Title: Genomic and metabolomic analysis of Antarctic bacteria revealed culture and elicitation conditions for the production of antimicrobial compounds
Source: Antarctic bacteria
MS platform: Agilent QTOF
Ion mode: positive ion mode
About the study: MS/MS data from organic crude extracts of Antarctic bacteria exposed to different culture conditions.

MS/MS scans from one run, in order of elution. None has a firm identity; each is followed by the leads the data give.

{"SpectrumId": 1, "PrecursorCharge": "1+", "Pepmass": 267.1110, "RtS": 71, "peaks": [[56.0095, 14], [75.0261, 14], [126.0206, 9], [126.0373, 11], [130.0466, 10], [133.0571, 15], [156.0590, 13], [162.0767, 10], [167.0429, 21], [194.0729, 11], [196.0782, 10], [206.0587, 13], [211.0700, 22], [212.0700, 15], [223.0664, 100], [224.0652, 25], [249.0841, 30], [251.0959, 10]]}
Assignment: Ion formula probably C16H15N2O2+. A better scan would help confirm this. Some main peaks are unassigned, so the spectrum may be mixed.

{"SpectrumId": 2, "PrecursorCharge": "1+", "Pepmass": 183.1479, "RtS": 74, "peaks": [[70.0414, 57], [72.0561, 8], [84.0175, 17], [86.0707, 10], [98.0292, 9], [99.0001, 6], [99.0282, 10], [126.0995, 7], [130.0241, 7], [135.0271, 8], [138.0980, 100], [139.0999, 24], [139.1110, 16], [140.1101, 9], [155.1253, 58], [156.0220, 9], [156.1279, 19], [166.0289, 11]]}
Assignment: Ion formula probably C10H19N2O+. A better scan would help confirm this.

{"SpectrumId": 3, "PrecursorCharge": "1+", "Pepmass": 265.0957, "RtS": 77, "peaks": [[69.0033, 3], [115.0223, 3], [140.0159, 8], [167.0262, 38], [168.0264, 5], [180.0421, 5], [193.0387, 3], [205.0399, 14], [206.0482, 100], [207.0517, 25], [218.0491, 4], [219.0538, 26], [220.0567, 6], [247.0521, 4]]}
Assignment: Tentatively Perlolyrine, OCc1ccc(-c2nccc3c2[nH]c2ccccc23)o1 (C16H12N2O2, [M+H]+). A better scan would help confirm this.
Structure candidates for C16H12N2O2 [M+H]+, most likely first: Perlolyrine, OCc1ccc(-c2nccc3c2[nH]c2ccccc23)o1 (68%); something else (32%)

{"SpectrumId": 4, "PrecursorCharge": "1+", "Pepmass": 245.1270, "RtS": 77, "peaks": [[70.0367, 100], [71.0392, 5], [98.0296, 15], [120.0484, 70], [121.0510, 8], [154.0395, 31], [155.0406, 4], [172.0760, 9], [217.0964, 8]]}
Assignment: Ion formula probably C14H17N2O2+. A better scan would help confirm this. Some main peaks are unassigned, so the spectrum may be mixed.

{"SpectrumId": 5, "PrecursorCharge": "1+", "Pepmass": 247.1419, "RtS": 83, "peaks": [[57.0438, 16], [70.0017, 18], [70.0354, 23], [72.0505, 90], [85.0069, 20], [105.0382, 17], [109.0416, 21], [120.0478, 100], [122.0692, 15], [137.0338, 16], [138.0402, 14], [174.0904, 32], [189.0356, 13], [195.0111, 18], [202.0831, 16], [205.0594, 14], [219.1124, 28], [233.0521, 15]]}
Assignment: Ion formula probably C14H19N2O2+. A better scan would help confirm this. Some main peaks are unassigned, so the spectrum may be mixed.

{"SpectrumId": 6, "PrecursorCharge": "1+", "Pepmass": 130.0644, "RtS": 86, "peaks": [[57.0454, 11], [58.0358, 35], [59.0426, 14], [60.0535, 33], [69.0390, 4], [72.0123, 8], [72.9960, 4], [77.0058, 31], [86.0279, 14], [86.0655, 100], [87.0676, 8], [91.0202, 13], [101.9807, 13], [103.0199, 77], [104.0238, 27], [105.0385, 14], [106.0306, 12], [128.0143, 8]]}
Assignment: Ion formula probably C9H8N+. A better scan would help confirm this.

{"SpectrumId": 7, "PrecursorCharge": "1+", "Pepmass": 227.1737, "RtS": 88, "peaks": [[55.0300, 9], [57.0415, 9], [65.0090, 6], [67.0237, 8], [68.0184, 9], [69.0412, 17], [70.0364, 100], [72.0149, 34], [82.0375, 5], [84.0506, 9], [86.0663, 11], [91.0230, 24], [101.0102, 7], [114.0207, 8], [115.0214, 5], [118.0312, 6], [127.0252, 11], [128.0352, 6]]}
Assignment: Ion formula probably C12H23N2O2+. A better scan would help confirm this. Some main peaks are unassigned, so the spectrum may be mixed.

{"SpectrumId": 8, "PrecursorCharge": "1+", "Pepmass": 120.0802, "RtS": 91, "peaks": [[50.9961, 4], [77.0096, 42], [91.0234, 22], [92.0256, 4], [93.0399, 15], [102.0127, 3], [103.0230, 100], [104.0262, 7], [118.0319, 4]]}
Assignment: Ion formula probably C8H10N+. Some main peaks are unassigned, so the spectrum may be mixed.

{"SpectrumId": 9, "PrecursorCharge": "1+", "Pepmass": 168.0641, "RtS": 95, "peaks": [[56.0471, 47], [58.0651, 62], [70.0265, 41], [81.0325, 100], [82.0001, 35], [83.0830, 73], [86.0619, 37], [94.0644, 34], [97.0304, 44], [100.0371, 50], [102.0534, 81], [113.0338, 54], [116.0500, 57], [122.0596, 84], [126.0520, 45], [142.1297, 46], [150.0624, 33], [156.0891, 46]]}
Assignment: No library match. Candidate ion formulas, none certain: C8H10NO3+ (score 0.52, explains 35%). The first would be C8H9NO3 as [M+H]+. Assuming C8H10NO3+: fragments: 122.0596 C7H8NO+, 102.0534 C4H8NO2+, 94.0644 C6H8N+, 81.0325 C5H5O+. Neutral losses: CH2O2 to 122.0596, C2H2O3 to 94.0644.

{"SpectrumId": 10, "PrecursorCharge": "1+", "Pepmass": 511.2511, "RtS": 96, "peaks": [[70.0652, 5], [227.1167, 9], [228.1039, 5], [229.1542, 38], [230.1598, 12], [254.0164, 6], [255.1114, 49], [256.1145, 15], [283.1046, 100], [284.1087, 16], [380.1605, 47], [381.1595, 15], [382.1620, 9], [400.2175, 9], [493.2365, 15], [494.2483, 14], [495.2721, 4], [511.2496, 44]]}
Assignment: Likely formula C27H34N4O6 ([M+H]+, ion C27H35N4O6+). A better scan would help confirm this.
Peak assignments: m/z 70.0652 C4H8N+; m/z 227.1167 C14H15N2O+; m/z 229.1542 C11H21N2O3+; m/z 255.1114 C15H15N2O2+; m/z 381.1595 C25H21N2O2+; m/z 382.1620 C22H24NO5+; m/z 511.2496 C27H35N4O6+ precursor

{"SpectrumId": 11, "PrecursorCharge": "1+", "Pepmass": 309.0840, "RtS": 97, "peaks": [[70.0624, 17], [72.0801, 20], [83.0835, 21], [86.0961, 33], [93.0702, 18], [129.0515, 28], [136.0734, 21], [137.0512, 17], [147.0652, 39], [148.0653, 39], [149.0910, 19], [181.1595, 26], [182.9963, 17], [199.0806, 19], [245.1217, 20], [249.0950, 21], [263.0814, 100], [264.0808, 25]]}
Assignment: Ion formula probably C17H13N2O4+. A better scan would help confirm this.

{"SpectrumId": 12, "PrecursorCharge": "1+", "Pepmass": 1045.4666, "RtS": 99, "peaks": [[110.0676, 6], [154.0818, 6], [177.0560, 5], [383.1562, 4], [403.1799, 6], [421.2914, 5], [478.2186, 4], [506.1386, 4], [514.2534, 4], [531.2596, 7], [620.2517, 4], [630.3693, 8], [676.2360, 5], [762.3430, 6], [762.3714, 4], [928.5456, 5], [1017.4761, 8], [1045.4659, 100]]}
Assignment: Likely formula C23H38O13 ([2M+H]+, ion C46H77O26+). Class: Carboxylic acids and derivatives. Another ion of the same compound would help confirm this.
Peak assignments: m/z 383.1562 C15H27O11+; m/z 403.1799 C15H31O12+; m/z 1017.4761 C45H77O25+; m/z 1045.4659 C46H77O26+ precursor

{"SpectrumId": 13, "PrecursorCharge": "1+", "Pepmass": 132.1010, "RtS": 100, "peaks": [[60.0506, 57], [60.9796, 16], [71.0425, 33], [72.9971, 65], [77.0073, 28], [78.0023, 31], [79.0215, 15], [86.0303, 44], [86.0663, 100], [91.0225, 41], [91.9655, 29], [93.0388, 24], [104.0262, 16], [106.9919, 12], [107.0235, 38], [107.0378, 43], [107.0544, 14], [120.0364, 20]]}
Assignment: Ion formula probably C6H14NO2+.

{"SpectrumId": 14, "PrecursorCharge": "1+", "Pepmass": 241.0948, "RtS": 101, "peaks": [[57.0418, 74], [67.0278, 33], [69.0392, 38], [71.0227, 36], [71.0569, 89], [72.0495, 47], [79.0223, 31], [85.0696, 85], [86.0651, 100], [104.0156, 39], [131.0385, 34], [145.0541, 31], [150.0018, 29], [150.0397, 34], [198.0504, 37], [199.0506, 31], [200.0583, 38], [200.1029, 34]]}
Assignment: Ion formula probably C14H13N2O2+. A better scan would help confirm this. Some main peaks are unassigned, so the spectrum may be mixed.

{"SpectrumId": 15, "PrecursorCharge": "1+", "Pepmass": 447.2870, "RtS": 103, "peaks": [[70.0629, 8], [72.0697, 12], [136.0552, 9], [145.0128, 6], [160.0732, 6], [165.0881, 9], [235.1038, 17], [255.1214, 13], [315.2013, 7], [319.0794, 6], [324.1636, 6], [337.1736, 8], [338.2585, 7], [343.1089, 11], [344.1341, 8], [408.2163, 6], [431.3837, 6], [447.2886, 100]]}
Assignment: Ion formula probably C21H44NaO8+. Another ion of the same compound would help confirm this.

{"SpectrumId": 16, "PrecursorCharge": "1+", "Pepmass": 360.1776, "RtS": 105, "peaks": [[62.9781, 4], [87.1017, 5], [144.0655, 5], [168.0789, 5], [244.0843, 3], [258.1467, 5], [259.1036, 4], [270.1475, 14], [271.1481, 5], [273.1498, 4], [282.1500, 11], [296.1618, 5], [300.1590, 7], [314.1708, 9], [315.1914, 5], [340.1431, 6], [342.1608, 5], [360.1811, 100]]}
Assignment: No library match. No formula scored well. Neutral losses: CH2O2 to 314.1708, C2H4O2 to 300.1590, CH2O2 + H2O to 296.1618.

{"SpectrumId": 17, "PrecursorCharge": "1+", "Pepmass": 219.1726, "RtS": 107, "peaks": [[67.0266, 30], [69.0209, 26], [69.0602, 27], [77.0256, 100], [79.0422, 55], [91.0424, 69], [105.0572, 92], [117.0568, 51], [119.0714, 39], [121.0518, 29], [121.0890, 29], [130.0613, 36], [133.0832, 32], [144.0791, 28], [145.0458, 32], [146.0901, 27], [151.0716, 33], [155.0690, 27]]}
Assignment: The ion is C15H23O+. A better scan would help confirm this. Some main peaks are unassigned, so the spectrum may be mixed.

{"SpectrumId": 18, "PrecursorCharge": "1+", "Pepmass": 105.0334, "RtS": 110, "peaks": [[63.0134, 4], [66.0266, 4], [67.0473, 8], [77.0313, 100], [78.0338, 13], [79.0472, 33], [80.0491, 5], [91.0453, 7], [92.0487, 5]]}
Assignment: Ion formula probably C7H5O+. A better scan would help confirm this. Some main peaks are unassigned, so the spectrum may be mixed.

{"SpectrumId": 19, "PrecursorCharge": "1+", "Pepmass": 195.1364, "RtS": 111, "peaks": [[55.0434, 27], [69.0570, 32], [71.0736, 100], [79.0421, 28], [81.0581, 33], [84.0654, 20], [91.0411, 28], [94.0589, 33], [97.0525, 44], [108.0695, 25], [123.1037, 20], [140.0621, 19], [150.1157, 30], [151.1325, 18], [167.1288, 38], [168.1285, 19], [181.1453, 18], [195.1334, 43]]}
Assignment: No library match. No formula scored well. Neutral losses: CH3NO to 150.1157.

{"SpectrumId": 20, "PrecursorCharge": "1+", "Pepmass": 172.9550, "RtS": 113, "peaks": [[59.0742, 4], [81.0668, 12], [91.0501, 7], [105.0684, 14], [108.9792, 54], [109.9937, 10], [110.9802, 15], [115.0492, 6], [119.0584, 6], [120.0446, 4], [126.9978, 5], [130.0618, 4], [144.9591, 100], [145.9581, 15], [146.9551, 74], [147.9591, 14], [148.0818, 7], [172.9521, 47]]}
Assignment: Reads as inorganic or metal-containing ion.

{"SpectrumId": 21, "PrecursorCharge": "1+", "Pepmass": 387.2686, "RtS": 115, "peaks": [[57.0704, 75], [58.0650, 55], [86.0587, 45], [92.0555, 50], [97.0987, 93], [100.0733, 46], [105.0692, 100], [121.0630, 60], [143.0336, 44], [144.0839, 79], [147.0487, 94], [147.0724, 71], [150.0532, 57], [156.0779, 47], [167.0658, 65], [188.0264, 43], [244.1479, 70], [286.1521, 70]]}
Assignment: Ion formula probably C21H39O6+. A better scan would help confirm this. Some main peaks are unassigned, so the spectrum may be mixed.

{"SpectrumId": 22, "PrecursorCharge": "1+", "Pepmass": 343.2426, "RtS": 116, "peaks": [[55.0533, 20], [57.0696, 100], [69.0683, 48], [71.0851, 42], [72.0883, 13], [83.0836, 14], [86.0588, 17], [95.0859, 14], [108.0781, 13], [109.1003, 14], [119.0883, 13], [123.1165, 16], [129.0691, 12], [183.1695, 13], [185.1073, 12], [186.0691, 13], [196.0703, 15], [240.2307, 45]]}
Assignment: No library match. No formula scored well. Fragments with one fitting formula: 123.1165 C9H15+, 95.0859 C7H11+, 86.0588 C4H8NO+, 83.0836 C6H11+, 71.0851 C5H11+, 69.0683 C5H9+, 57.0696 C4H9+, 55.0533 C4H7+.

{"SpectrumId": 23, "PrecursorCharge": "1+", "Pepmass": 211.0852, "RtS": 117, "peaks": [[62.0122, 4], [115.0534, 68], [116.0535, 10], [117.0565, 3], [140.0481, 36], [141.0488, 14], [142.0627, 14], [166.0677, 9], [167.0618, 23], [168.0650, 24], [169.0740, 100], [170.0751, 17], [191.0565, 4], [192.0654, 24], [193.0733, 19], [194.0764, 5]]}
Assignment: [M+H]+ of C13H10N2O; a weak lead is 1-acetyl beta carboline, CC(=O)c1nccc2c1[nH]c1ccccc12 or something close to it. A better scan would help confirm this.
Peak assignments: m/z 115.0534 C9H7+; m/z 140.0481 C10H6N+; m/z 169.0740 C11H9N2+
Structure candidates for C13H10N2O [M+H]+, most likely first: 1-acetyl beta carboline, CC(=O)c1nccc2c1[nH]c1ccccc12 (43%); 1-(1H-perimidin-2-yl)ethanone, CC(=O)C1=Nc2cccc3cccc(c23)N1 (5%); 1-(9H-pyrido[3,4-b]indol-4-yl)ethanone, CC(=O)c1cncc2[nH]c3ccccc3c12 (3%); something else (49%)

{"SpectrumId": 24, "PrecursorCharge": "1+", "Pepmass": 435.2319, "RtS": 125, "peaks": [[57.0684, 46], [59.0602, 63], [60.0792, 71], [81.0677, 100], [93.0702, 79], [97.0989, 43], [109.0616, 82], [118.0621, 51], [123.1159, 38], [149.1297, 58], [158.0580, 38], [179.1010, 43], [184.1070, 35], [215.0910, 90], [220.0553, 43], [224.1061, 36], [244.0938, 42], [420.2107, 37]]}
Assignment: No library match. No formula scored well. Fragments with one fitting formula: 93.0702 C7H9+, 60.0792 C3H10N+, 59.0602 C2H7N2+, 57.0684 C4H9+.

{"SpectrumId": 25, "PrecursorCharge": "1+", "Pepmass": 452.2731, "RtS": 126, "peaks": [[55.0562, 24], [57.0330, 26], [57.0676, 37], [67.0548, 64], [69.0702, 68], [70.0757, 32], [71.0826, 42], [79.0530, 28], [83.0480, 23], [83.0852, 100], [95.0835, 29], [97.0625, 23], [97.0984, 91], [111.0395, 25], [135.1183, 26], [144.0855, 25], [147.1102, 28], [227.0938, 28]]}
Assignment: Ion formula probably C21H43NO7P+. A better scan would help confirm this.
